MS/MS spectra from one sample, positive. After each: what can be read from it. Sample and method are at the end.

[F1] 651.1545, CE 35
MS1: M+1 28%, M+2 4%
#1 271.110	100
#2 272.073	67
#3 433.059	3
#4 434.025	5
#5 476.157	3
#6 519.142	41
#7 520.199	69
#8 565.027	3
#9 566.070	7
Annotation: Formula candidates: C23H32N4O16P+, score 0.08. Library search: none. RT 105.1 min.

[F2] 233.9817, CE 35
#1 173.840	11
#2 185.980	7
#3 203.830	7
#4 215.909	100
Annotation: Likely inorganic or metal-containing ion. Estimated probability 0.65. RT 105.3 min.

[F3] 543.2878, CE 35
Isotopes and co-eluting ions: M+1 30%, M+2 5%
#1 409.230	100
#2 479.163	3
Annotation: Formula candidates: C31H44O6P+, score 0.67; C30H43N2O5S+, score 0.26. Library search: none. RT 105.1 min.

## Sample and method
Listed for the study as a whole: Petroselinum crispum, blank sample
Mass spectrometer: LTQ-FT (Thermo Fisher Scientific)
This injection: cultivar: Paramount; organism: Petroselinum crispum; treatment: greenhouse grown, 15N labeled; tissue: shoot
Title: LC-MS analysis of parsley
Repository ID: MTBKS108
